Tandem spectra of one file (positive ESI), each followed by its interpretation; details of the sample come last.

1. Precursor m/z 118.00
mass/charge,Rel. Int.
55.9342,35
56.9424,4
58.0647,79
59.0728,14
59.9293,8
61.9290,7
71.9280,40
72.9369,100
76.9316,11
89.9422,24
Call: Likely inorganic or metal-containing ion. Estimated probability 0.80. RT 11.6 min.

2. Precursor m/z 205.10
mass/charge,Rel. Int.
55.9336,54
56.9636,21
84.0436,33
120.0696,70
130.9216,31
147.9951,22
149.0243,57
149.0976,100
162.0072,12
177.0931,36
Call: Likely inorganic or metal-containing ion. This scan alone may not settle the call. Estimated probability 0.78. RT 11.6 min.

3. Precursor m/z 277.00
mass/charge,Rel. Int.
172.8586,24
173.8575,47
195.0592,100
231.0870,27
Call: Likely inorganic or metal-containing ion. This scan alone may not settle the call. Estimated probability 0.78. RT 11.6 min.

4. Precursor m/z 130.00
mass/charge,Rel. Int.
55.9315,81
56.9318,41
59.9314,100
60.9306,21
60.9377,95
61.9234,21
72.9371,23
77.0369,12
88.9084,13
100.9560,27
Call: Likely inorganic or metal-containing ion. Estimated probability 0.80. RT 11.6 min.

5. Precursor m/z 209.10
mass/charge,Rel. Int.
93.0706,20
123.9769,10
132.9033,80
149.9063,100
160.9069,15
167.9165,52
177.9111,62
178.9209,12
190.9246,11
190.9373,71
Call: Likely inorganic or metal-containing ion. Estimated probability 0.80. RT 11.6 min.

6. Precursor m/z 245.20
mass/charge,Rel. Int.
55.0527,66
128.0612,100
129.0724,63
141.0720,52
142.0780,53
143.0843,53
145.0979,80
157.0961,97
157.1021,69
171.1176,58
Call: Likely inorganic or metal-containing ion. This scan alone may not settle the call. Estimated probability 0.78. The spectrum may be mixed. RT 11.6 min.

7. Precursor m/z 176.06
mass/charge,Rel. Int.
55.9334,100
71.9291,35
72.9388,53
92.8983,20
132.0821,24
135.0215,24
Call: Likely inorganic or metal-containing ion. Estimated probability 0.80. RT 11.6 min.

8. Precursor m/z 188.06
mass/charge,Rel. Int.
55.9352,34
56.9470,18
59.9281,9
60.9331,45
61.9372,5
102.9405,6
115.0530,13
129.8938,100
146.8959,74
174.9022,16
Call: Likely inorganic or metal-containing ion. Estimated probability 0.80. RT 11.6 min.

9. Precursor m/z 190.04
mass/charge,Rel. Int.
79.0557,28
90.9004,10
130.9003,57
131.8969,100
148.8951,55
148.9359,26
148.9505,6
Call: Likely inorganic or metal-containing ion. This scan alone may not settle the call. Estimated probability 0.78. RT 11.6 min.

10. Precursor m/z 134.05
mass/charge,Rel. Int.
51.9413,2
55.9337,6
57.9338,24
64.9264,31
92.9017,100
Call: Likely inorganic or metal-containing ion. Estimated probability 0.80. RT 11.6 min.

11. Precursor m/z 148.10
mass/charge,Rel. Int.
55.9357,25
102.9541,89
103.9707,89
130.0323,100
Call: Likely inorganic or metal-containing ion. This scan alone may not settle the call. Estimated probability 0.78. RT 11.6 min.

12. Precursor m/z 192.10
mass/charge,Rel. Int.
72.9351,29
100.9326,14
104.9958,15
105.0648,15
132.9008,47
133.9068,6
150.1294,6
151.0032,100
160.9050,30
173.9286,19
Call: Likely inorganic or metal-containing ion. This scan alone may not settle the call. Estimated probability 0.78. RT 11.6 min.

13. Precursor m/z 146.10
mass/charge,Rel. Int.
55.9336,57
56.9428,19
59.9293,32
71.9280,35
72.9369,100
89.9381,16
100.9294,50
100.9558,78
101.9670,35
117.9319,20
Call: Likely inorganic or metal-containing ion. Estimated probability 0.80. RT 11.6 min.

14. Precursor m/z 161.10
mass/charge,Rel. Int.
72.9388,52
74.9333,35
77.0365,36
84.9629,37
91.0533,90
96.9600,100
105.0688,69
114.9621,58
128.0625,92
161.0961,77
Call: Likely inorganic or metal-containing ion. This scan alone may not settle the call. Estimated probability 0.78. RT 11.6 min.

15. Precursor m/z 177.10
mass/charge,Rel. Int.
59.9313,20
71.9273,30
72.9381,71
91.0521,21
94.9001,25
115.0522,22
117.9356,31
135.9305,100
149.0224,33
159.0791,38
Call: Likely inorganic or metal-containing ion. This scan alone may not settle the call. Estimated probability 0.78. RT 11.6 min.

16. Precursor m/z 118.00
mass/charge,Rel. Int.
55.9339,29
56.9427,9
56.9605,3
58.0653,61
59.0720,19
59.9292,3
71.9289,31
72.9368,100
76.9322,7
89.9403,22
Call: Likely inorganic or metal-containing ion. Estimated probability 0.80. RT 11.6 min.

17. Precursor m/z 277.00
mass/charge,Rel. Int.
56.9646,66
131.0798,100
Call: Likely inorganic or metal-containing ion. This scan alone may not settle the call. Estimated probability 0.78. RT 11.6 min.

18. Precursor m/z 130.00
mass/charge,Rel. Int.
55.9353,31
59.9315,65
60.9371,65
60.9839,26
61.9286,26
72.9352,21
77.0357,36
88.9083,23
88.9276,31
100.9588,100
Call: Likely inorganic or metal-containing ion. This scan alone may not settle the call. Estimated probability 0.78. RT 11.6 min.

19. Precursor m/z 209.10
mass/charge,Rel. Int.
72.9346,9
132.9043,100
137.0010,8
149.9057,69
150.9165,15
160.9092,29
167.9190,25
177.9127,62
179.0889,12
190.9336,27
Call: Likely inorganic or metal-containing ion. Estimated probability 0.80. RT 11.6 min.

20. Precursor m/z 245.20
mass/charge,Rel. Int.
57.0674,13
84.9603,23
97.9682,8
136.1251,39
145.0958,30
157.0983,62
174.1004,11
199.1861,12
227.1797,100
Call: Likely inorganic or metal-containing ion. This scan alone may not settle the call. Estimated probability 0.78. RT 11.6 min.

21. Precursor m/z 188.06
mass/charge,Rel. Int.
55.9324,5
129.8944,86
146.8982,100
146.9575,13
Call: Likely inorganic or metal-containing ion. Estimated probability 0.80. RT 11.6 min.

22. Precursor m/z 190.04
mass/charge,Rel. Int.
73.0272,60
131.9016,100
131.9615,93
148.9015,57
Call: Likely inorganic or metal-containing ion. This scan alone may not settle the call. Estimated probability 0.78. RT 11.7 min.

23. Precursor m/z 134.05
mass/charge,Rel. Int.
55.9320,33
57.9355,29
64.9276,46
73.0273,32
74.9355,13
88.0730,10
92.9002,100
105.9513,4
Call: Likely inorganic or metal-containing ion. This scan alone may not settle the call. Estimated probability 0.78. RT 11.7 min.

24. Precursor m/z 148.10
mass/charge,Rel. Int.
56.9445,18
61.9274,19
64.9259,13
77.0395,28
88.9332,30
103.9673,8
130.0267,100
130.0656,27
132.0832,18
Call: Likely inorganic or metal-containing ion. This scan alone may not settle the call. Estimated probability 0.78. RT 11.7 min.

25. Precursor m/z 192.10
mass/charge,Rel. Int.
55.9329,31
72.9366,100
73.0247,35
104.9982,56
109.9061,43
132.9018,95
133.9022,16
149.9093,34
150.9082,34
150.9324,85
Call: Likely inorganic or metal-containing ion. This scan alone may not settle the call. Estimated probability 0.78. RT 11.7 min.

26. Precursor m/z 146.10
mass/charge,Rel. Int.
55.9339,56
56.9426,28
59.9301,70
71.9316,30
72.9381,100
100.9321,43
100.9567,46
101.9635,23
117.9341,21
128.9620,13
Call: Likely inorganic or metal-containing ion. Estimated probability 0.80. RT 11.7 min.

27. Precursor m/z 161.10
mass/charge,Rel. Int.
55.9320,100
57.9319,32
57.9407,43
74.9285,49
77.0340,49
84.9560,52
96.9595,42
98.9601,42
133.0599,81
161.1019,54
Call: Likely inorganic or metal-containing ion. This scan alone may not settle the call. Estimated probability 0.78. The spectrum may be mixed. RT 11.7 min.

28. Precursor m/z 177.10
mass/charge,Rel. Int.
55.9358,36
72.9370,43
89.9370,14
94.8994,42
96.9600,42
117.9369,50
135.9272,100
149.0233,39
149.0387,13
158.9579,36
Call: Likely inorganic or metal-containing ion. Estimated probability 0.80. The spectrum may be mixed. RT 11.7 min.

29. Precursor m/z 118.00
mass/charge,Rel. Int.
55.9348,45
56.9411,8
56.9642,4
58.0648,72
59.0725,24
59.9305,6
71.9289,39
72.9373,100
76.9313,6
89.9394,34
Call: Likely inorganic or metal-containing ion. Estimated probability 0.80. RT 11.7 min.

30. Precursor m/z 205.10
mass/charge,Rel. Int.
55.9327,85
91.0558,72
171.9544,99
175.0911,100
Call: Likely inorganic or metal-containing ion. This scan alone may not settle the call. Estimated probability 0.78. The spectrum may be mixed. RT 11.7 min.

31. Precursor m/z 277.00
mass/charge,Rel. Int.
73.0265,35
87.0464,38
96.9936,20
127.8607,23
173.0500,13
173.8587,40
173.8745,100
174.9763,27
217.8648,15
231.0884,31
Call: Likely inorganic or metal-containing ion. This scan alone may not settle the call. Estimated probability 0.78. RT 11.7 min.

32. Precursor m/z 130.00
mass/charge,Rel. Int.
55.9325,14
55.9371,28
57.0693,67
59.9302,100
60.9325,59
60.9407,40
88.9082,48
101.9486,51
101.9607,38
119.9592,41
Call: Likely inorganic or metal-containing ion. Estimated probability 0.80. RT 11.7 min.

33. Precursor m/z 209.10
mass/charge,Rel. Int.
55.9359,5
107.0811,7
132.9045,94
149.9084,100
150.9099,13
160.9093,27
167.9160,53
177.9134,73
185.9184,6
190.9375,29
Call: Likely inorganic or metal-containing ion. Estimated probability 0.80. RT 11.7 min.

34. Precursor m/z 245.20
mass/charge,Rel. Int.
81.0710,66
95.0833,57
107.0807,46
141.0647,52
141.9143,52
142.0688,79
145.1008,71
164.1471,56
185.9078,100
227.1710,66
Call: Likely inorganic or metal-containing ion. This scan alone may not settle the call. Estimated probability 0.78. RT 11.7 min.

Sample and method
Species: Mus musculus
Acquired on: ABI Sciex 5600 TripleTOF
Material: serum
Genotype: wild type
Treatment: untreated control
Sample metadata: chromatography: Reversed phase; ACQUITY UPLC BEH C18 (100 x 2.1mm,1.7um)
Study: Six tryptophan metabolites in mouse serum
